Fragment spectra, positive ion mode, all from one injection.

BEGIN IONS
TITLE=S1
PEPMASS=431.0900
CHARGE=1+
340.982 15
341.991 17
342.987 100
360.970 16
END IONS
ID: Likely inorganic or metal-containing ion. Elutes at 970 s.

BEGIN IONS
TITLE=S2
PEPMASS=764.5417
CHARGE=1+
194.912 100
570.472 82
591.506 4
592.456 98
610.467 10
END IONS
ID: Best ion formula, uncertain: C40H79NO10P+. A better scan would help confirm this. Elutes at 966 s.

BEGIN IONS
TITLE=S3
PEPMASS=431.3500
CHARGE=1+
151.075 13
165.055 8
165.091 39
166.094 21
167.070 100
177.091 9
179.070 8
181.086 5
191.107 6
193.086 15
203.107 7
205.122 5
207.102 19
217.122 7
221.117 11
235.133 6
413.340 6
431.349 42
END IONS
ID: Best ion formula, uncertain: C28H47O3+. A better scan would help confirm this. Elutes at 946 s.
Peak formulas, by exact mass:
- 151.075: C9H11O2+
- 165.055: C9H9O3+
- 165.091: C10H13O2+
- 167.070: C9H11O3+
- 177.091: C11H13O2+
- 179.070: C10H11O3+
- 181.086: C10H13O3+
- 191.107: C12H15O2+
- 193.086: C11H13O3+
- 203.107: C13H15O2+
- 205.122: C13H17O2+
- 207.102: C12H15O3+
- 217.122: C14H17O2+
- 221.117: C13H17O3+
- 235.133: C14H19O3+
- 413.340: C28H45O2+ loss of H2O
- 431.349: precursor

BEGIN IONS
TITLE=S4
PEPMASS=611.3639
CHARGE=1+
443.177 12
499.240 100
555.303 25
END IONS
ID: Best ion formula, uncertain: C40H52O3P+. Class: Benzene and substituted derivatives. Elutes at 979 s.
Peak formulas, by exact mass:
- 443.177: C28H28O3P+
- 499.240: C32H36O3P+
- 555.303: C36H44O3P+ loss of C4H8
Chance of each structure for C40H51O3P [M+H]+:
- CC(C)(C)c1ccc(OP(Oc2ccc(-c3ccccc3)cc2)Oc2ccc(C(C)(C)C)cc2C(C)(C)C)c(C(C)(C)C)c1 (in silico) 0.10
- not listed 0.90

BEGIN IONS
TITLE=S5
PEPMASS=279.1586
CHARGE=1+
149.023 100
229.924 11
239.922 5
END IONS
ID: C16H23O4+; most likely C16H22O4 as [M+H]+. No structure assigned. Class: Benzene and substituted derivatives. Elutes at 963 s.
Peak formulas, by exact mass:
- 149.023: C8H5O3+
Chance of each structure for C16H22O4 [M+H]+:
- Dibutyl phthalate, CCCCOC(=O)c1ccccc1C(=O)OCCCC 0.30
- Diisobutyl phthalate, CC(C)COC(=O)c1ccccc1C(=O)OCC(C)C 0.08
- MEHP, CCCCC(CC)COC(=O)c1ccccc1C(=O)O 0.05
- Octyl hydrogen phthalate, CCCCCCCCOC(=O)c1ccccc1C(=O)O 0.05
- not listed 0.52

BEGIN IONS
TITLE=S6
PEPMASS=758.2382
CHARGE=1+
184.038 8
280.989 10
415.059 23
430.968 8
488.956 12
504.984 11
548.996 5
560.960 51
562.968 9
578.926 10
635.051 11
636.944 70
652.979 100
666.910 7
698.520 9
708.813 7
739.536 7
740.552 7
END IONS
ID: Likely siloxane background ion. A better scan would help confirm this. Elutes at 926 s.

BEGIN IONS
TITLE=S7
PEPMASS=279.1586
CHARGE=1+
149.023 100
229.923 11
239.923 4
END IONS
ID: C16H23O4+; most likely C16H22O4 as [M+H]+. No structure assigned. Elutes at 918 s.
Peak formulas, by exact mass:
- 149.023: C8H5O3+
Chance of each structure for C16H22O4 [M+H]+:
- Dibutyl phthalate, CCCCOC(=O)c1ccccc1C(=O)OCCCC 0.30
- Diisobutyl phthalate, CC(C)COC(=O)c1ccccc1C(=O)OCC(C)C 0.08
- MEHP, CCCCC(CC)COC(=O)c1ccccc1C(=O)O 0.05
- Octyl hydrogen phthalate, CCCCCCCCOC(=O)c1ccccc1C(=O)O 0.05
- not listed 0.52

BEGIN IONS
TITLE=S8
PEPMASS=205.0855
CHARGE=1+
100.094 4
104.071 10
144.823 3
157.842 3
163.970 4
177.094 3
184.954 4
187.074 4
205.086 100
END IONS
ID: Best ion formula, uncertain: C12H13O3+. Elutes at 938 s.

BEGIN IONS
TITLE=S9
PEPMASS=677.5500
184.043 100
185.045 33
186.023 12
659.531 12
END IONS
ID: Likely inorganic or metal-containing ion. A better scan would help confirm this. Elutes at 954 s.

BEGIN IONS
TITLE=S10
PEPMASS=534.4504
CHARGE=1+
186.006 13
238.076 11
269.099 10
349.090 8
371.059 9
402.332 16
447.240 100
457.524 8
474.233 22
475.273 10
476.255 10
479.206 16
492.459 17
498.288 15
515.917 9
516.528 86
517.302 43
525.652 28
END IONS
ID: Best ion formula, uncertain: C33H60NO4+. A better scan would help confirm this. Some main peaks are unassigned, so the spectrum may be mixed. Elutes at 927 s.

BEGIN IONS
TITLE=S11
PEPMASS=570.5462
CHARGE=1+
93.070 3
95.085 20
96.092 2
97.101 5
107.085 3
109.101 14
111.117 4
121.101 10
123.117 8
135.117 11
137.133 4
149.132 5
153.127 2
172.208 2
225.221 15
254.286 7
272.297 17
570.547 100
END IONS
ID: Low-mass fragments fit 153.127 C10H17O+, 149.132 C11H17+, 137.133 C10H17+, 135.117 C10H15+, 123.117 C9H15+, 121.101 C9H13+, 111.117 C8H15+, 109.101 C8H13+, 107.085 C8H11+, 97.101 C7H13+, 95.085 C7H11+, 93.070 C7H9+. Elutes at 955 s.

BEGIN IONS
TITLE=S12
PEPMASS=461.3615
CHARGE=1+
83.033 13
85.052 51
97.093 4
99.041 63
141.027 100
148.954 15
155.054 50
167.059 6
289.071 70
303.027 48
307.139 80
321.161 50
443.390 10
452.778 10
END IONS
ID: The ion is C29H49O4+. A better scan would help confirm this. Some main peaks are unassigned, so the spectrum may be mixed. Elutes at 957 s.

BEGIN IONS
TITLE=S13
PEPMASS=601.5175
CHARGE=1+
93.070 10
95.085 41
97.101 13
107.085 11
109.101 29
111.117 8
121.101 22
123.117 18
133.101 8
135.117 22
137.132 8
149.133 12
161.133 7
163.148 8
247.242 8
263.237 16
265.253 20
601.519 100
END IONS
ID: C39H69O4+; most likely C39H70O5 as [M+H-H2O]+. No structure assigned. Elutes at 923 s.
Peak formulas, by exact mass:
- 93.070: C7H9+
- 95.085: C7H11+
- 97.101: C7H13+
- 107.085: C8H11+
- 109.101: C8H13+
- 111.117: C8H15+
- 121.101: C9H13+
- 123.117: C9H15+
- 133.101: C10H13+
- 135.117: C10H15+
- 137.132: C10H17+
- 149.133: C11H17+
- 161.133: C12H17+
- 163.148: C12H19+
- 247.242: C18H31+
- 263.237: C18H31O+
- 265.253: C18H33O+
- 601.519: precursor

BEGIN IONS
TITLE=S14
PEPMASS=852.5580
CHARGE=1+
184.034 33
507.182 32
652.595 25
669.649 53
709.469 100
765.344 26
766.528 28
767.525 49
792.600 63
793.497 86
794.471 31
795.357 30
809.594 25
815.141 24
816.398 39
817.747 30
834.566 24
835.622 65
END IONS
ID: Best ion formula, uncertain: C43H83NO13P+. Another ion of the same compound would help confirm this. Elutes at 916 s.

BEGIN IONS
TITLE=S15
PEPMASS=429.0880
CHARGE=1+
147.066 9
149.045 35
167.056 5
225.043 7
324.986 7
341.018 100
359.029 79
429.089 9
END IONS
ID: Likely siloxane background ion. Elutes at 967 s.

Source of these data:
Species: Homo sapiens
Acquired on: LTQ Velos ETD
Method: LC-MS/MS lipidomics, positive mode
Material: blood plasma
Clinical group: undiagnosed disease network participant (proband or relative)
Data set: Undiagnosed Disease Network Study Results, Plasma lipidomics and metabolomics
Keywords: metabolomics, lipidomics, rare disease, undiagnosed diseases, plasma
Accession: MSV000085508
